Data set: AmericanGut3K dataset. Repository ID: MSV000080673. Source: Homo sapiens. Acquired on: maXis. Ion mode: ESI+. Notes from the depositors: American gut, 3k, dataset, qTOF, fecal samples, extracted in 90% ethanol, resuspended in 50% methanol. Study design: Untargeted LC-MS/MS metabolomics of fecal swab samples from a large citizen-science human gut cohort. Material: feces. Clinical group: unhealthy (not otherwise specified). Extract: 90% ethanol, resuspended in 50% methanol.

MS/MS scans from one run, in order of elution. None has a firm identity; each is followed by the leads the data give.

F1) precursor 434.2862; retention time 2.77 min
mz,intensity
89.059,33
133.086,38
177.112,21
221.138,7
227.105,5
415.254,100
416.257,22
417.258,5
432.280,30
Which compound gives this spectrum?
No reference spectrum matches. No formula scored well. Fragments with one fitting formula: 133.086 C6H13O3+, 89.059 C4H9O2+.

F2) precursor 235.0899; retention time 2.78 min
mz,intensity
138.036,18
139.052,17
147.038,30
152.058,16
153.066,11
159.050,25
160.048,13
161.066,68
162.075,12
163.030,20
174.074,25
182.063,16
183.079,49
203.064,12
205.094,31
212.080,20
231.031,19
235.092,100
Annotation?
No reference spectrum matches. No formula scored well. Precursor loses CH4O to 203.064.

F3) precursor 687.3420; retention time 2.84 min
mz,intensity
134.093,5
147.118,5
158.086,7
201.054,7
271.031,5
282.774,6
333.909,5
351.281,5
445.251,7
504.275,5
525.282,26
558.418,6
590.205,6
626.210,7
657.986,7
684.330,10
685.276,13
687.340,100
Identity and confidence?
Best ion formula, uncertain: C28H56NaO17+. This scan alone may not settle the call.

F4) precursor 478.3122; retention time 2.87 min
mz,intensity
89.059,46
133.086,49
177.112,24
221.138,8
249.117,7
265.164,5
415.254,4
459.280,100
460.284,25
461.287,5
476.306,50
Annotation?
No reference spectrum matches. No formula scored well. Fragments with one fitting formula: 133.086 C6H13O3+, 89.059 C4H9O2+.

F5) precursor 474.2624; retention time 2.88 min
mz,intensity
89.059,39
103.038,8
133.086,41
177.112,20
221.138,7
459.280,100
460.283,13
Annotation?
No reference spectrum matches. No formula scored well. Fragments with one fitting formula: 133.086 C6H13O3+, 103.038 C4H7O3+, 89.059 C4H9O2+.

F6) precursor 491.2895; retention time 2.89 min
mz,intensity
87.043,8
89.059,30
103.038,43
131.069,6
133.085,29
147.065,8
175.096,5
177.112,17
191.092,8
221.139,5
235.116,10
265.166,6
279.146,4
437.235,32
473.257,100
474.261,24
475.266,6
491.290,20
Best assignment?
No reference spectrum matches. No formula scored well. Fragments with one fitting formula: 103.038 C4H7O3+, 89.059 C4H9O2+, 87.043 C4H7O2+.

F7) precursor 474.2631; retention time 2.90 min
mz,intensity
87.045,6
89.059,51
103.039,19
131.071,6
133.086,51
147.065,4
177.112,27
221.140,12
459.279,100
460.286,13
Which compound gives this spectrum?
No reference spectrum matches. No formula scored well. Fragments with one fitting formula: 133.086 C6H13O3+, 131.071 C6H11O3+, 103.039 C4H7O3+, 89.059 C4H9O2+.

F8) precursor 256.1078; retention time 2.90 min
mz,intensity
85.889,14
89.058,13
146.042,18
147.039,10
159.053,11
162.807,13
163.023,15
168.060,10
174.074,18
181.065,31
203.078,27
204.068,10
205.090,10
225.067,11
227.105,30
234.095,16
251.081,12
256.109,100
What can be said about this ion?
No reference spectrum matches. No formula scored well.

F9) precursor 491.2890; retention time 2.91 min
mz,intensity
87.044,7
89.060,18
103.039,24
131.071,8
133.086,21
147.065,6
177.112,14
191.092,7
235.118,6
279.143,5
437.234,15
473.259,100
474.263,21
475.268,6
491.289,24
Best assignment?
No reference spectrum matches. No formula scored well. Fragments with one fitting formula: 133.086 C6H13O3+, 103.039 C4H7O3+, 89.060 C4H9O2+, 87.044 C4H7O2+.

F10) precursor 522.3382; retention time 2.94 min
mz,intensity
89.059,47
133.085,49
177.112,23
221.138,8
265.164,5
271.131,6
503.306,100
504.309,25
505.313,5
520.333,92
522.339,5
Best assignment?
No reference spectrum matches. No formula scored well. Fragments with one fitting formula: 133.085 C6H13O3+, 89.059 C4H9O2+.

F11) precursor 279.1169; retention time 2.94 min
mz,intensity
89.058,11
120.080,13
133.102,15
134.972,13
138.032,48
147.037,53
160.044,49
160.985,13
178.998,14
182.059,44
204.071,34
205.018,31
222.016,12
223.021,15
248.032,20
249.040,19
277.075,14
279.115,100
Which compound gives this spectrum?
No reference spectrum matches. No formula scored well. Fragments with one fitting formula: 120.080 C8H10N+.

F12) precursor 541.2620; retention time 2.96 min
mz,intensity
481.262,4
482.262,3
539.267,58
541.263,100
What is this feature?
Best ion formula, uncertain: C22H46KO12+. This scan alone may not settle the call.

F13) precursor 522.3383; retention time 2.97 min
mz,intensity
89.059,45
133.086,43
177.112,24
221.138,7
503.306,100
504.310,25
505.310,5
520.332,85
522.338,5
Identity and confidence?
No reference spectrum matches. No formula scored well. Fragments with one fitting formula: 133.086 C6H13O3+, 89.059 C4H9O2+.

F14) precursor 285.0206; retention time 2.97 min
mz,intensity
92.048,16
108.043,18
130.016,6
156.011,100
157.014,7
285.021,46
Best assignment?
Likely Sulfachloropyridazine, Nc1ccc(S(=O)(=O)Nc2ccc(Cl)nn2)cc1 or a close isomer (C10H9ClN4O2S, [M+H]+). Class: Benzene and substituted derivatives. This scan alone may not settle the call.
Possible structures for C10H9ClN4O2S [M+H]+ (probability): Sulfaclozine, Nc1ccc(S(=O)(=O)Nc2cncc(Cl)n2)cc1, p=0.30; Sulfachloropyridazine, Nc1ccc(S(=O)(=O)Nc2ccc(Cl)nn2)cc1, p=0.26; none of these, p=0.44
Peaks: 285.021 C10H10ClN4O2S+ precursor; 156.011 C6H6NO2S+; 130.016 C4H5ClN3+; 108.043 C4H4N4+•

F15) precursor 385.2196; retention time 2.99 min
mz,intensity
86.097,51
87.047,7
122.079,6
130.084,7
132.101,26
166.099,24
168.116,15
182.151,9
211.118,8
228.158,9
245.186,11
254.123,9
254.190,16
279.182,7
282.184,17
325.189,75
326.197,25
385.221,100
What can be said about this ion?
Best ion formula, uncertain: C16H29N6O5+.

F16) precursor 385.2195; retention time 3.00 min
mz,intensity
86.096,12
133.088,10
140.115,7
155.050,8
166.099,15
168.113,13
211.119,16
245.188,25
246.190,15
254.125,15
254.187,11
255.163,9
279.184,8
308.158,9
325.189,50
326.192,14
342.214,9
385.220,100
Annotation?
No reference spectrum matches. No formula scored well. Precursor loses HNCO to 342.214. Fragments with one fitting formula: 168.113 C8H14N3O+, 86.096 C5H12N+.

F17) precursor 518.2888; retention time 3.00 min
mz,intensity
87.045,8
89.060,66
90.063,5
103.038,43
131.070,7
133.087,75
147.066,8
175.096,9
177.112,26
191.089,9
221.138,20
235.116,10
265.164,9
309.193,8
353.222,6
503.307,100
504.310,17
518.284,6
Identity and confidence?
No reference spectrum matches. No formula scored well. Fragments with one fitting formula: 147.066 C7H7N4+, 131.070 C6H11O3+, 103.038 C4H7O3+, 89.060 C4H9O2+.

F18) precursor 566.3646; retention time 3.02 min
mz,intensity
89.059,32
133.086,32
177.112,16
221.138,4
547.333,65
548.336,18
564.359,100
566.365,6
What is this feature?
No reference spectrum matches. No formula scored well. Fragments with one fitting formula: 133.086 C6H13O3+, 89.059 C4H9O2+.

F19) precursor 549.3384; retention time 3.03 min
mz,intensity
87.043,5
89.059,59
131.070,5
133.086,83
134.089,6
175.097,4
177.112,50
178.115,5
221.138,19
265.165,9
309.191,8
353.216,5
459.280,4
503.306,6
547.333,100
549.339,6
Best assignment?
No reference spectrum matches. No formula scored well. Fragments with one fitting formula: 133.086 C6H13O3+, 131.070 C6H11O3+, 89.059 C4H9O2+, 87.043 C4H7O2+.

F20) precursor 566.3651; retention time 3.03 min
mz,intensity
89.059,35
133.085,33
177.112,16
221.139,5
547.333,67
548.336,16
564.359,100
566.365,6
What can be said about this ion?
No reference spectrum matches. No formula scored well. Fragments with one fitting formula: 133.085 C6H13O3+, 89.059 C4H9O2+.

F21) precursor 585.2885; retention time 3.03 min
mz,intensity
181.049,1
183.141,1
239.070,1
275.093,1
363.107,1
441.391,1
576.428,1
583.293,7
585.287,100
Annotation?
Best ion formula, uncertain: C24H50KO13+. This scan alone may not settle the call.

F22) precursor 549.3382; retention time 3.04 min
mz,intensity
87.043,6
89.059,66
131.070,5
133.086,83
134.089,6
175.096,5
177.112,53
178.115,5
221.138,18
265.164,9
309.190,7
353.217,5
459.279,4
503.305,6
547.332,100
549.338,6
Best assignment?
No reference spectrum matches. No formula scored well. Fragments with one fitting formula: 133.086 C6H13O3+, 131.070 C6H11O3+, 89.059 C4H9O2+, 87.043 C4H7O2+.

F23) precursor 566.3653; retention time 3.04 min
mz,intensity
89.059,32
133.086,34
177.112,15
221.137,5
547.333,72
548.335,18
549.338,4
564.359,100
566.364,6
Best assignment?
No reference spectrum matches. No formula scored well. Fragments with one fitting formula: 133.086 C6H13O3+, 89.059 C4H9O2+.

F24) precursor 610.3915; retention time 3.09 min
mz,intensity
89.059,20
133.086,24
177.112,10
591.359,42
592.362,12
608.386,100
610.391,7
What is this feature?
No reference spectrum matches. No formula scored well. Fragments with one fitting formula: 133.086 C6H13O3+, 89.059 C4H9O2+.

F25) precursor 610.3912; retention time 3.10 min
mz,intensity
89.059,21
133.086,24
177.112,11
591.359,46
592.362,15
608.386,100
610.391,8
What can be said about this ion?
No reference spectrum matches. No formula scored well. Fragments with one fitting formula: 133.086 C6H13O3+, 89.059 C4H9O2+.
